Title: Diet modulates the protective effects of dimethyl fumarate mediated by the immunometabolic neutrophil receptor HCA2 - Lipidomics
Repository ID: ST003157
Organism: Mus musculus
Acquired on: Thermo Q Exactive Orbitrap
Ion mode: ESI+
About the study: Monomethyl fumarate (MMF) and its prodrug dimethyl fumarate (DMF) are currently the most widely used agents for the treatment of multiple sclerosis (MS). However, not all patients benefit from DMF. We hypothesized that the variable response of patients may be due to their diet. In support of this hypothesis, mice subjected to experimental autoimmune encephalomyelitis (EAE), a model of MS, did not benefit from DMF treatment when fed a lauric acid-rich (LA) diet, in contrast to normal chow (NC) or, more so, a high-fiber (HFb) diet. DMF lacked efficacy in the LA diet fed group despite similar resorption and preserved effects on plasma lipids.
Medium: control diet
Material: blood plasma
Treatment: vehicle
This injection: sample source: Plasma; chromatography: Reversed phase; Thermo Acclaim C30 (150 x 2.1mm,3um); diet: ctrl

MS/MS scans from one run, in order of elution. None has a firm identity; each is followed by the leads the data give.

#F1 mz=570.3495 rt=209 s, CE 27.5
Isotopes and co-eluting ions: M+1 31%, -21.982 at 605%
86.0967,1658 <C5H12N+> | 91.9519,234 | 104.1074,10000 <C5H14NO+> | 146.9822,2158 <C2H5NaO4P+> | 184.0741,238 | 365.3058,496 | 387.2877,172 | 467.2559,144 | 511.2815,7930 <C25H45NaO7P+> | 570.3536,473 <C28H54NNaO7P+ precursor>
Tentatively the lipid LPC 20:2 (C28H54NO7P, [M+Na]+).

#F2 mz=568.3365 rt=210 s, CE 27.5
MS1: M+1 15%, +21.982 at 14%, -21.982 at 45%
84.0054,530 | 84.1030,536 | 86.0965,1001 <C5H12N+> | 87.1182,504 <C6H15+> | 91.9482,1152 | 91.9541,1076 | 104.1075,7051 <C5H14NO+> | 184.0741,10000 <C5H15NO4P+> | 298.1353,606 | 362.2650,515 | 416.2749,584 | 509.2629,1417 | 529.4445,613 | 546.9376,522 | 550.3315,646 <C30H49NO6P+> | 568.3425,800 <C30H51NO7P+ precursor>
Ion C30H51NO7P+, likely [M+H]+ of C30H50NO7P; structure open. Likely class: Glycerophospholipids.

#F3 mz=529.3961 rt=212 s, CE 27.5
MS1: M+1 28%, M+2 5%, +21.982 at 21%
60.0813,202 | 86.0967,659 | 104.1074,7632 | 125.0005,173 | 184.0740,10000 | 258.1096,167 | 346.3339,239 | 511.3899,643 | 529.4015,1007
Fragments with one fitting formula: 104.1074 C5H14NO+, 86.0967 C5H12N+. Commonly read as 104.1074 (choline), though other structures fit. Formula candidates: C25H58N2O7P+ (100% of fragment height). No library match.

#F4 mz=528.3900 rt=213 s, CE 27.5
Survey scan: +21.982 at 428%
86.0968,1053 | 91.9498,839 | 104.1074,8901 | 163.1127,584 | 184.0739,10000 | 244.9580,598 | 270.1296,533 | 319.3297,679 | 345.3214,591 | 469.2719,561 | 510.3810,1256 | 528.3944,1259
Mass differences fit H2O to 510.3810. Fragments with one fitting formula: 104.1074 C5H14NO+, 86.0968 C5H12N+. Commonly read as 104.1074 (choline), though other structures fit. No formula scored well. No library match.

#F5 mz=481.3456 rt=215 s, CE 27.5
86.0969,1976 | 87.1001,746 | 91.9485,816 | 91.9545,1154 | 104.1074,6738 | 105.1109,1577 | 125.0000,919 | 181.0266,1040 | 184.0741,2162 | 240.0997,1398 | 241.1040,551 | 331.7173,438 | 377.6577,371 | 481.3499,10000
Tentatively the lipid LPC O-16:1 (C24H50NO6P, [M+H]+). What was isolated is the M+1 isotope of that ion.

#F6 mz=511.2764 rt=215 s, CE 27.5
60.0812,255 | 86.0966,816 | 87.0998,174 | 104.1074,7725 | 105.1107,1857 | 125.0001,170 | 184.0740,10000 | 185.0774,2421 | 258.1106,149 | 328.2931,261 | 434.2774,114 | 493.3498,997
Fragments with one fitting formula: 104.1074 C5H14NO+, 86.0966 C5H12N+. Commonly read as 104.1074 (choline), though other structures fit. No formula scored well. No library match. The spectrum may be mixed.

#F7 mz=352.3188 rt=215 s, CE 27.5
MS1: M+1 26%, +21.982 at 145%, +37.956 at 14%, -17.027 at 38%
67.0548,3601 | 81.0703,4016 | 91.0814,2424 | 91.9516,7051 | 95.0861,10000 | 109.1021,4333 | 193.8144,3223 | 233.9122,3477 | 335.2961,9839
Fragments with one fitting formula: 109.1021 C8H13+, 95.0861 C7H11+, 81.0703 C6H9+, 67.0548 C5H7+. No formula scored well. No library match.

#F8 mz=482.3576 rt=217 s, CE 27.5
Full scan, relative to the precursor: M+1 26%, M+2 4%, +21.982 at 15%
60.0812,187 | 86.0967,616 <C5H12N+> | 104.1074,10000 <C5H14NO+> | 125.0002,351 | 184.0739,1265 <C5H15NO4P+> | 482.3620,1353 <C24H53NO6P+ precursor>
Tentatively the lipid LPC O-16:0 (C24H52NO6P, [M+H]+). This ion alone may not settle the call.

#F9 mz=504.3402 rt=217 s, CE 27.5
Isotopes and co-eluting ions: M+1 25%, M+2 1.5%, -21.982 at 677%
86.0967,1630 <C5H12N+> | 104.1074,6890 <C5H14NO+> | 146.9822,377 | 445.2705,10000 <C21H43NaO6P+> | 504.3448,943 <C24H52NNaO6P+ precursor>
Tentatively the lipid LPC O-16:0 (C24H52NO6P, [M+Na]+).

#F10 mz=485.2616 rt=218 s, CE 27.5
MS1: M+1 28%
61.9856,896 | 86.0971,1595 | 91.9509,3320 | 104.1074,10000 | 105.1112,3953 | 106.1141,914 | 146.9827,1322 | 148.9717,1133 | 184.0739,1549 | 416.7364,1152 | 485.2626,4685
Fragments with one fitting formula: 104.1074 C5H14NO+, 86.0971 C5H12N+. Commonly read as 104.1074 (choline), though other structures fit. No formula scored well. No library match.

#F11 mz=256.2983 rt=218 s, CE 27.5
57.0702,69 <C4H9+> | 58.0025,60 | 58.0656,66 <C3H8N+> | 60.0812,194 <C3H10N+> | 256.3008,10000 <C17H38N+ precursor>
Likely Trimethyltetradecylammonium, CCCCCCCCCCCCCC[N+](C)(C)C or a close isomer (C17H38N, [M]+). Likely class: Organonitrogen compounds.
Chance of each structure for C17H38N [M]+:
- Trimethyltetradecylammonium, CCCCCCCCCCCCCC[N+](C)(C)C, p=0.46
- not listed, p=0.54

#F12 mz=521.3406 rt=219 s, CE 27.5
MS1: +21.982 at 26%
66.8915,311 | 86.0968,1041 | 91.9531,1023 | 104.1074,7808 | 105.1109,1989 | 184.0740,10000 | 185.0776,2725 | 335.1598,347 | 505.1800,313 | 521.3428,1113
Fragments with one fitting formula: 104.1074 C5H14NO+, 86.0968 C5H12N+. Commonly read as 104.1074 (choline), though other structures fit. No formula scored well. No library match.

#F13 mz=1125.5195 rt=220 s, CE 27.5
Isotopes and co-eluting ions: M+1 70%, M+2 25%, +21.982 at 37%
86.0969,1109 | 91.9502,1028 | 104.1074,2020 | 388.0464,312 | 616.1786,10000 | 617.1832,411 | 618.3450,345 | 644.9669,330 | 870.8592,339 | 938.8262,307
Fragments with one fitting formula: 104.1074 C5H14NO+, 86.0969 C5H12N+. Commonly read as 104.1074 (choline), though other structures fit. No formula scored well. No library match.

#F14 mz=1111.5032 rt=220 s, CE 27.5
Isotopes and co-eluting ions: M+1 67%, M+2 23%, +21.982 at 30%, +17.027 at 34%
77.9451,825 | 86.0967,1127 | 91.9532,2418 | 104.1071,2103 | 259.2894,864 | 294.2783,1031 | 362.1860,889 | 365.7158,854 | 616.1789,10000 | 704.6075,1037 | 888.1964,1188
Fragments with one fitting formula: 104.1071 C5H14NO+, 86.0967 C5H12N+. Commonly read as 104.1071 (choline), though other structures fit. No formula scored well. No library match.

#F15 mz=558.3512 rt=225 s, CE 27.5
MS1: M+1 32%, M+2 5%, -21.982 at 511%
50.0124,133 | 60.0812,149 | 86.0967,1692 <C5H12N+> | 91.9520,697 | 104.1073,10000 <C5H14NO+> | 117.8838,179 | 131.1457,219 | 146.9823,2139 <C2H5NaO4P+> | 178.1156,184 | 295.7679,180 | 353.3085,769 | 499.2811,7959 <C24H45NaO7P+> | 499.3379,188 | 558.3539,649 <C27H54NNaO7P+ precursor>
Tentatively the lipid LPC 19:1 (C27H54NO7P, [M+Na]+).

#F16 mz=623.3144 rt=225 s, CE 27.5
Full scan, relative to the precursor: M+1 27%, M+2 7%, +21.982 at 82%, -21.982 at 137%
63.9667,950 | 64.0002,1004 | 91.9490,2529 | 176.9926,1875 <C3H7NaO5P+> | 203.0549,1379 <C8H11O6+> | 265.0091,5254 <C6H11NaO8P+> | 279.8515,1094 | 283.0195,10000 <C6H13NaO9P+> | 292.7316,1103 | 341.3062,9229 <C21H41O3+> | 443.2559,8442 <C21H41NaO6P+> | 461.2650,2712 <C21H43NaO7P+> | 543.2184,1181 | 623.3188,7227 <C27H53NaO12P+ precursor>
Tentatively the lipid LPI 18:0 (C27H53O12P, [M+Na]+). This scan alone may not settle the call.

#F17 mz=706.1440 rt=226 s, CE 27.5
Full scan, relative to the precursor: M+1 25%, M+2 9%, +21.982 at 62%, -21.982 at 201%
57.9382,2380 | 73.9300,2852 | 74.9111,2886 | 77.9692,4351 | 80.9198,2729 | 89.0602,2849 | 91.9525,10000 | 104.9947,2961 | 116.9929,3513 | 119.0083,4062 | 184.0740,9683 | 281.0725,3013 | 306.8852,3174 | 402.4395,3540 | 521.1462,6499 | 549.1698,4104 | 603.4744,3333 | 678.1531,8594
Mass differences fit CO to 678.1531. Fragments with one fitting formula: 89.0602 C4H9O2+. Commonly read as 89.0602 (polyethylene glycol unit), though other structures fit. No formula scored well. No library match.

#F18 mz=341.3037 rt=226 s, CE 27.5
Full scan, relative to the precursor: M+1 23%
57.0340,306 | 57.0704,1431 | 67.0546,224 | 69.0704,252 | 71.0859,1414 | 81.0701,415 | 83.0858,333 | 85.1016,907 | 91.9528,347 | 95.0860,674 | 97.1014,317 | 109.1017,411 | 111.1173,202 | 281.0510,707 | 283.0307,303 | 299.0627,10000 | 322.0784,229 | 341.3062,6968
Ion formula C21H41O3+; adduct and structure open. Some main peaks are unassigned, so the spectrum may be mixed.

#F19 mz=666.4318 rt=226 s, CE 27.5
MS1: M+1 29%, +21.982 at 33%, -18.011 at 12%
91.9507,1832 | 183.2275,533 | 184.0740,10000 <C5H15NO4P+> | 194.7750,585 | 304.3512,587 | 309.2427,571 <C19H33O3+> | 564.1503,578
Tentatively the lipid PC 25:1;O2 (C33H64NO10P, [M+H]+).

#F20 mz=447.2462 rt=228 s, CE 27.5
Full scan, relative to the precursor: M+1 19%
71.0858,540 <C5H11+> | 91.9512,2935 | 148.9980,8657 <C2H7NaO4P+> | 243.2331,470 <C15H31O2+> | 299.2592,2544 <C18H35O3+> | 347.8703,496 | 361.0272,907 | 439.5306,482 | 447.2492,10000 <C20H41NaO7P+ precursor>
Tentative composition C20H41NaO7P+. Likely class: Glycerophospholipids.
Chance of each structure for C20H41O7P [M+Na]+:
- CCC(C)CCCCCCCCCCC(=O)OCC(O)COP(=O)(OC)OC, p=0.10
- COP(=O)(OC)OCC(O)COC(=O)CCCCCCCCCCCC(C)C, p=0.05
- not listed, p=0.85

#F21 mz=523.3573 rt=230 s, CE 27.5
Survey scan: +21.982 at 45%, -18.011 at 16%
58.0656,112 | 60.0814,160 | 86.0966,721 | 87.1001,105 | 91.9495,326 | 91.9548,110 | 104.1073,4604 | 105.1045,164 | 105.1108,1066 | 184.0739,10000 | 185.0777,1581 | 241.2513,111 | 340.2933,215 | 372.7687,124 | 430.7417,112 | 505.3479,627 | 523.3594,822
Ion formula C26H53NO7P+; adduct and structure open. Likely class: Glycerophospholipids. What was isolated is the M+1 isotope of that ion.

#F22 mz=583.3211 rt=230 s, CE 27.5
57.0705,1177 <C4H9+> | 71.0858,988 <C5H11+> | 85.1017,945 <C6H13+> | 91.9520,2155 | 95.0861,994 <C7H11+> | 97.1015,843 <C7H13+> | 104.1074,2026 | 109.1014,911 <C8H13+> | 155.0107,10000 <C3H8O5P+> | 181.1325,687 | 184.0748,1178 <C9H12O4+•> | 341.3058,4822 <C21H41O3+> | 403.3782,760 <C24H51O4+> | 412.7838,764 | 510.6205,818
Tentative composition C27H52O11P+.

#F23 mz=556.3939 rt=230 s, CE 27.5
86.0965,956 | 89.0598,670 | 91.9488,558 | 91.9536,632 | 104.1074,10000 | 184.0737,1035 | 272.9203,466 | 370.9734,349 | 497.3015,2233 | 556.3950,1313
Fragments with one fitting formula: 104.1074 C5H14NO+, 89.0598 C4H9O2+, 86.0965 C5H12N+. Commonly read as 104.1074 (choline), though other structures fit. No formula scored well. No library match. The spectrum may be mixed.

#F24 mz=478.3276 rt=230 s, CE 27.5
56.9307,3738 | 67.0025,4719 | 86.0970,10000 <C5H12N+> | 91.9531,8486 | 189.1395,8985 | 244.1353,5195 <C15H18NO2+>
Tentatively the lipid LPC 16:0 (C24H50NO7P, [M+H-H2O]+). This scan alone may not settle the call. The spectrum may be mixed.

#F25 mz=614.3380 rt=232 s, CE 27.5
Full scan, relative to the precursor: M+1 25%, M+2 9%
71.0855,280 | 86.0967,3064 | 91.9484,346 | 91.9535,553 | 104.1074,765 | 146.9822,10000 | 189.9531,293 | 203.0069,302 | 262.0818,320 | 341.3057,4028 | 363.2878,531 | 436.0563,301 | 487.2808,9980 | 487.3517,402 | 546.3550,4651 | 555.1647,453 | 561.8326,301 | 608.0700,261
Fragments with one fitting formula: 104.1074 C5H14NO+, 86.0967 C5H12N+. Commonly read as 86.0967 (leucine or isoleucine immonium), though other structures fit. No formula scored well. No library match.
